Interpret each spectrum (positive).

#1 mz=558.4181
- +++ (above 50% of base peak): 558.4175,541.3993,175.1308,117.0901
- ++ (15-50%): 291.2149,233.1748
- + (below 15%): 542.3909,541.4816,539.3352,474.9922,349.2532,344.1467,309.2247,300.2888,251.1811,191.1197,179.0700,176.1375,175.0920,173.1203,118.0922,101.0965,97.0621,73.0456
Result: Best ion formula, uncertain: C27H60NO10+. The call may need more than this one scan. Confidence 0.56. RT 2.6 min.
Chance of each structure for C27H56O10 [M+NH4]+: PPG (9), CC(O)COC(C)COC(C)COC(C)COC(C)COC(C)COC(C)COC(C)COC(C)CO, p=10% | none of these, p=90%

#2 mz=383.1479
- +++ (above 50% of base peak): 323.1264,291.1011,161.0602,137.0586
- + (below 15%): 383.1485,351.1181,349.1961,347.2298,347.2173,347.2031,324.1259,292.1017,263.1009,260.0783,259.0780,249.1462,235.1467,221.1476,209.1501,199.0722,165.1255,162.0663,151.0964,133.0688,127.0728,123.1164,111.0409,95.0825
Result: Likely formula C22H24O7 ([M+H-H2O]+, ion C22H23O6+). A better scan would help confirm this. Confidence 0.73. RT 2.9 min.

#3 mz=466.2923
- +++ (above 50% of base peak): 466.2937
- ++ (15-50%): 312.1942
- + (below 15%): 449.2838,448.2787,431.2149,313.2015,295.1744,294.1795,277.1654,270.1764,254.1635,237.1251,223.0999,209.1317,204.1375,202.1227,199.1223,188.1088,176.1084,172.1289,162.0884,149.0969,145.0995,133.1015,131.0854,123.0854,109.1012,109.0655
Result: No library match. No formula scored well. Fragments with one fitting formula: 131.0854 C10H11+, 109.1012 C8H13+. RT 3.1 min.

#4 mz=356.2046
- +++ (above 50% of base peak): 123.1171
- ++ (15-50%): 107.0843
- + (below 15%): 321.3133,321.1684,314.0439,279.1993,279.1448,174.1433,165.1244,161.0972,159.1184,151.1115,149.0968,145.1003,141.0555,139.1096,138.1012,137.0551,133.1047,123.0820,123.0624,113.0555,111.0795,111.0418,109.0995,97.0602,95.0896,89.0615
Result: Best ion formula, uncertain: C18H30NO6+. A better scan would help confirm this. Confidence 0.83. RT 3.4 min.

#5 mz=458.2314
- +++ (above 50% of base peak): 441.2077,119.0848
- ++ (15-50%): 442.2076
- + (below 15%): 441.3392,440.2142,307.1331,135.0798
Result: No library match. Candidate ion formulas, none certain: C26H33FNO5+, score 0.15. Fragments with one fitting formula: 135.0798 C9H11O+, 119.0848 C9H11+. RT 3.8 min.

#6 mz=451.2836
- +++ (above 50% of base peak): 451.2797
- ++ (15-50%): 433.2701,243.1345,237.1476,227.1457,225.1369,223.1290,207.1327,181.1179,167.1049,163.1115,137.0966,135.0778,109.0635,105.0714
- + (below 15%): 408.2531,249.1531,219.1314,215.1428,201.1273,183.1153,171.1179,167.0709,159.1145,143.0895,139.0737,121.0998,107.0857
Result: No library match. No formula scored well. Fragments with one fitting formula: 163.1115 C11H15O+, 107.0857 C8H11+. RT 3.9 min.

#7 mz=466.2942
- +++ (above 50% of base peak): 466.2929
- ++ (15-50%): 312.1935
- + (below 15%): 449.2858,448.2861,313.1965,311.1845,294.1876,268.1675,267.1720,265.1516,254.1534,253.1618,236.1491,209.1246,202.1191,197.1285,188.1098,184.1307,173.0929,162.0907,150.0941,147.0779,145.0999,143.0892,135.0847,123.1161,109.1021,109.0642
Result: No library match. No formula scored well. Fragments with one fitting formula: 145.0999 C11H13+, 109.0642 C7H9O+. RT 4.2 min.

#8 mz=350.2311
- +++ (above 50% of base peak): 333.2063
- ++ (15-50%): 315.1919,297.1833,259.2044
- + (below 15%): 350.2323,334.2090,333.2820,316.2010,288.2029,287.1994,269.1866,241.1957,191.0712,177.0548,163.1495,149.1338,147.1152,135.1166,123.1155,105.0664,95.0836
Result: Likely formula C20H28O4 ([M+NH4]+, ion C20H32NO4+). A better scan would help confirm this. Confidence 0.92. RT 4.2 min.

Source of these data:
Source given for the study: eudicotyledons
Mass spectrometer: Maxis II q-TOF
Preparation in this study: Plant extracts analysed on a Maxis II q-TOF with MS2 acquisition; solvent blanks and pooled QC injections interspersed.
Title: Various plant parts
Repository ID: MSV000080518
